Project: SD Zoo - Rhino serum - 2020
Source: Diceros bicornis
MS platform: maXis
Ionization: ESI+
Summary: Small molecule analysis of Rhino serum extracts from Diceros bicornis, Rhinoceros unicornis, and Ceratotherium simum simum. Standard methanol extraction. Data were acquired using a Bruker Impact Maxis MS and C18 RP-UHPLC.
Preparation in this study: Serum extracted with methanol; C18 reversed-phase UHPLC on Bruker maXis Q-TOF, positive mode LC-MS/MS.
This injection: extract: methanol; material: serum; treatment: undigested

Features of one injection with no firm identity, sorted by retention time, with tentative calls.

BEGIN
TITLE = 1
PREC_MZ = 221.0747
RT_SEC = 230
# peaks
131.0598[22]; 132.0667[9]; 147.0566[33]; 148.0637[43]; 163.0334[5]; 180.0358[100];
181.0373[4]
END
Low-mass fragments fit 131.0598 C8H7N2+.

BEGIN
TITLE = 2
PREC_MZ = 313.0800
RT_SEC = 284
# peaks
275.0636[5]; 280.0461[26] <C13H7F3N2O2+•>; 281.0490[4]; 295.0688[100] <C14H10F3N2O2+ loss of H2O>; 296.0718[14]; 313.0800[20] <C14H12F3N2O3+ (precursor)>
END
Likely 5-Hydroxyflunixin, Cc1c(Nc2ncc(O)cc2C(=O)O)cccc1C(F)(F)F (C14H11F3N2O3, [M+H]+). Class: Benzene and substituted derivatives.
Structure candidates for C14H11F3N2O3 [M+H]+, most likely first: 5-Hydroxyflunixin, Cc1c(Nc2ncc(O)cc2C(=O)O)cccc1C(F)(F)F: 0.90; something else: 0.10

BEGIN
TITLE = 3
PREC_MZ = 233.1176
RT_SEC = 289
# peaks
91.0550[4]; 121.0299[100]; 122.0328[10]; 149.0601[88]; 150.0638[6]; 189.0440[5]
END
Ion formula C14H17O3+; adduct and structure open. A better scan would help confirm this. Much of the strong signal is not assigned to this ion.

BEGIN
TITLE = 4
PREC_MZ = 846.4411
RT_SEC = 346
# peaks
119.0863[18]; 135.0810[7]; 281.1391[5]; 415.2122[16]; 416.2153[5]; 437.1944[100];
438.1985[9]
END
Low-mass fragments fit 135.0810 C9H11O+, 119.0863 C9H11+.

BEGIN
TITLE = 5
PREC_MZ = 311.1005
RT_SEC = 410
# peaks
264.0504[12] <C13H7F3N2O+•>; 279.0738[100] <C14H10F3N2O+ loss of CH4O>; 280.0770[11]; 311.0992[23] <C15H14F3N2O2+ (precursor)>
END
Tentatively COC(=O)c1cccnc1Nc1cccc(C(F)(F)F)c1C (C15H13F3N2O2, [M+H]+).
Structure candidates for C15H13F3N2O2 [M+H]+, most likely first: COC(=O)c1cccnc1Nc1cccc(C(F)(F)F)c1C: 0.70; something else: 0.30

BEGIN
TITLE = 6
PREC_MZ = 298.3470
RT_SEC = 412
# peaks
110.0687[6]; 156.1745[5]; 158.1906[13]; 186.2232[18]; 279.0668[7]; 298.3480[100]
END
Ion formula C20H44N+; adduct and structure open. A better scan would help confirm this.

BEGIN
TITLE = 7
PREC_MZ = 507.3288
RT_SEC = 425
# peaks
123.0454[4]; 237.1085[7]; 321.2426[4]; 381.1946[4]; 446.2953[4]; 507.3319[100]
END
Tentative composition C29H47O7+. A better scan would help confirm this.

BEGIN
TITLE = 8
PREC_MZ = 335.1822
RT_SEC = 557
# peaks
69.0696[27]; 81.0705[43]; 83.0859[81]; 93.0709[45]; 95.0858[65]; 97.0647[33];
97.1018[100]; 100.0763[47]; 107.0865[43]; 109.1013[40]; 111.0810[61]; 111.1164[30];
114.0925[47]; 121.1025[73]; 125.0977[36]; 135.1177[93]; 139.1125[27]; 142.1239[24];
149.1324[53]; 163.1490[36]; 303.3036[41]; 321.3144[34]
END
Low-mass fragments fit 163.1490 C12H19+, 149.1324 C11H17+, 142.1239 C8H16NO+, 139.1125 C9H15O+, 135.1177 C10H15+, 114.0925 C6H12NO+, 111.1164 C8H15+, 111.0810 C7H11O+, 109.1013 C8H13+, 107.0865 C8H11+, 100.0763 C5H10NO+, 97.1018 C7H13+, 95.0858 C7H11+, 93.0709 C7H9+, 83.0859 C6H11+, 81.0705 C6H9+, 69.0696 C5H9+. Ranked ion formulas (unconfirmed): C14H27N2O7+ 0.14.

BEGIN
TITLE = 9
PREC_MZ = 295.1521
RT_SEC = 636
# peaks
123.0420[16] <C5H8NaO2+>; 137.0577[8] <C6H10NaO2+>; 177.0915[4] <C11H13O2+>; 179.0673[94] <C8H12NaO3+>; 180.0721[11]; 181.0855[5] <C10H13O3+>;
195.0988[17] <C9H16NaO3+>; 235.0938[22] <C11H16NaO4+ loss of C3H8O>; 235.1295[11] <C12H20NaO3+ loss of C2H4O2>; 237.1097[100] <C11H18NaO4+ loss of C3H6O>; 238.1142[8]; 293.1385[8];
295.1500[14] <C14H24NaO5+ (precursor)>
END
Tentative composition C14H24NaO5+.
Structure candidates for C14H24O5 [M+Na]+, most likely first: 1,2-bis[(4S)-2,2-dimethyl-1,3-dioxolan-4-yl]but-3-en-2-ol, C=CC(O)(CC1COC(C)(C)O1)C1COC(C)(C)O1: 0.16; something else: 0.84

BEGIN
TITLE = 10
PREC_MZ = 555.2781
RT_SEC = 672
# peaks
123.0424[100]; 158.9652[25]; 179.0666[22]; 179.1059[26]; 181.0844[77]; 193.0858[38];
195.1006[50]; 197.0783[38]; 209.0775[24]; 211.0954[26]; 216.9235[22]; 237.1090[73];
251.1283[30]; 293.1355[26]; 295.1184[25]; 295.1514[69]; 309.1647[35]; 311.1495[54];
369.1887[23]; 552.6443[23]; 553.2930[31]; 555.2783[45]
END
Ranked ion formulas (unconfirmed): C26H44NaO11+ 0.11.

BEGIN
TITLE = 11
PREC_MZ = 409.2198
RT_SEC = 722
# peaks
123.0431[23]; 177.0882[28] <C9H14NaO2+>; 179.0687[70] <C8H12NaO3+>; 179.1028[23]; 181.0827[22] <C8H14NaO3+>; 195.1017[24] <C11H15O3+>;
209.0801[16]; 223.0990[23]; 235.1301[15] <C12H20NaO3+>; 237.1101[100] <C11H18NaO4+>; 238.1158[12]; 251.1283[17] <C14H19O4+>;
277.1058[12] <C13H18NaO5+>; 277.1412[16] <C14H22NaO4+>; 291.1576[16]; 293.1368[22] <C14H22NaO5+>; 295.1497[18]; 349.1644[13] <C17H26NaO6+ loss of C3H8O>;
349.2003[16]; 351.1786[30]; 407.2032[22]; 409.2225[61] <C20H34NaO7+ (precursor)>
END
Tentative composition C20H34NaO7+. This spectrum alone may not be enough to confirm it.
